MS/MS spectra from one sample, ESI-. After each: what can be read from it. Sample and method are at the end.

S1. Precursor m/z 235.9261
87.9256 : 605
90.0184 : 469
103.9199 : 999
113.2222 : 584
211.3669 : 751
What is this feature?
Likely inorganic or metal-containing ion. A better scan would help confirm this. Eluted at 7.5 min. CE 30.

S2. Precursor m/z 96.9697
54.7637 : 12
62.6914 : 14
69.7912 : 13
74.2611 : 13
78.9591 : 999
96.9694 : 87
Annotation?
Ion formula CH2ClO3-; adduct and structure open. A better scan would help confirm this. Eluted at 7.7 min. CE 30.
Structure candidates for CH3ClO3 [M-H]-, most likely first: chloromethanetriol, OC(O)(O)Cl (0.18); not listed (0.82)
Peak assignments: 78.9591 CClO2- (loss of H2O); 96.9694 precursor

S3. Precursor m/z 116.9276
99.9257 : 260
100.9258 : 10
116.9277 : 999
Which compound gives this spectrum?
Likely inorganic or metal-containing ion. A better scan would help confirm this. Eluted at 7.7 min. CE 30.

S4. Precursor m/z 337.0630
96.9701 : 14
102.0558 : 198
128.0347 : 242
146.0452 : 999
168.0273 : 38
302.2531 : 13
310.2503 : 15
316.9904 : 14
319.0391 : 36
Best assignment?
Candidate ion formulas, none certain: C9H13N4O10- 0.60. Top candidate: [M-H]- of C9H14N4O10. Under C9H13N4O10-: fragment formulas: 146.0452 C5H8NO4-, 128.0347 C5H6NO3-, 102.0558 C4H8NO2-. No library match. Eluted at 7.8 min. CE 30.

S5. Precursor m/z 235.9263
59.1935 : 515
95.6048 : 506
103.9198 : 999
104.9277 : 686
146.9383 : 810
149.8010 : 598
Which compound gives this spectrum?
Likely inorganic or metal-containing ion. A better scan would help confirm this. Eluted at 7.8 min. CE 30.

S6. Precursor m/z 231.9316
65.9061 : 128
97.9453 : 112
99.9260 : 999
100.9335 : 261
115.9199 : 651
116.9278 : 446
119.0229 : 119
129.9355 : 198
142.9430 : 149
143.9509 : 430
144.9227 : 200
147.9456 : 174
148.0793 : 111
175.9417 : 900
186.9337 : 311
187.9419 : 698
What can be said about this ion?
Likely inorganic or metal-containing ion. Eluted at 7.8 min. CE 30.

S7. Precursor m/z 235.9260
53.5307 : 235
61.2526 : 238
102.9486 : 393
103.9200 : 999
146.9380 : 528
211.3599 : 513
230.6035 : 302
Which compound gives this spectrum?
Likely inorganic or metal-containing ion. A better scan would help confirm this. Eluted at 7.7 min. CE 30.

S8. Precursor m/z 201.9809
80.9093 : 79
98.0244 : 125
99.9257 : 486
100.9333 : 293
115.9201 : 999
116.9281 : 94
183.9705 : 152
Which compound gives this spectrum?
Likely inorganic or metal-containing ion. Eluted at 7.8 min. CE 30.

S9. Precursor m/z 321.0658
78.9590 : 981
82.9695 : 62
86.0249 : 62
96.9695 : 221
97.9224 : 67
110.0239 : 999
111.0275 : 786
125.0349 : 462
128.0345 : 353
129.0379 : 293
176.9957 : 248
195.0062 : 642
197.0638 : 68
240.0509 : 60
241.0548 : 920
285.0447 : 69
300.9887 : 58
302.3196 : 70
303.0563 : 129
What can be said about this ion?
Formula: undetermined. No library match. Eluted at 7.5 min. CE 30.

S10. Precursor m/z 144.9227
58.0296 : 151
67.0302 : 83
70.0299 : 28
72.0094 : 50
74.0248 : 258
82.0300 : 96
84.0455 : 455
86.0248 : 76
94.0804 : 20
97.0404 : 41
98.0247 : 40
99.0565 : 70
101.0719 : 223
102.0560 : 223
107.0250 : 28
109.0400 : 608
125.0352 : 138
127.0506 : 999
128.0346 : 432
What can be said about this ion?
Formula: undetermined. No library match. The spectrum may be mixed. Eluted at 7.8 min. CE 30.

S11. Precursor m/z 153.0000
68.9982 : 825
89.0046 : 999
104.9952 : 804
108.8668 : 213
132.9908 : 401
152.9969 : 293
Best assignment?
Ion formula probably C4H3F2O4-. Eluted at 7.5 min. CE 30.
Peak assignments: 89.0046 C3H2FO2- (loss of CHFO2)

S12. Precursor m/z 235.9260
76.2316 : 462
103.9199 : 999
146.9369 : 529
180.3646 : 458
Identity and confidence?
Likely inorganic or metal-containing ion. A better scan would help confirm this. Eluted at 7.5 min. CE 30.

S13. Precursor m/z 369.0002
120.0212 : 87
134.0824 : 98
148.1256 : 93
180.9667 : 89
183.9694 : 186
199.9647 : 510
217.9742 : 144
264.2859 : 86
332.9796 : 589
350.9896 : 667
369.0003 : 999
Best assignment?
Likely inorganic or metal-containing ion. Eluted at 7.8 min. CE 30.

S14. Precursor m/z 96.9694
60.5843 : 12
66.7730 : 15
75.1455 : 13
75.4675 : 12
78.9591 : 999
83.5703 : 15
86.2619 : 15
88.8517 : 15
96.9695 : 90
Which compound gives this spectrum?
Ion formula CH2ClO3-; adduct and structure open. A better scan would help confirm this. Eluted at 7.5 min. CE 30.
Structure candidates for CH3ClO3 [M-H]-, most likely first: chloromethanetriol, OC(O)(O)Cl (0.18); not listed (0.82)
Peak assignments: 78.9591 CClO2- (loss of H2O); 96.9695 precursor

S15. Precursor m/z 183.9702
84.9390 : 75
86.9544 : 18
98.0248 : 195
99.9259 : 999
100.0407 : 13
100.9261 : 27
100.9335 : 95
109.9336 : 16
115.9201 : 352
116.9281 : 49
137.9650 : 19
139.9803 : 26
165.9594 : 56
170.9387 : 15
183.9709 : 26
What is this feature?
Likely inorganic or metal-containing ion. Eluted at 7.8 min. CE 30.

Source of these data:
MS platform: Thermo Q Exactive HF hybrid Orbitrap
Run type: pooled QC
Run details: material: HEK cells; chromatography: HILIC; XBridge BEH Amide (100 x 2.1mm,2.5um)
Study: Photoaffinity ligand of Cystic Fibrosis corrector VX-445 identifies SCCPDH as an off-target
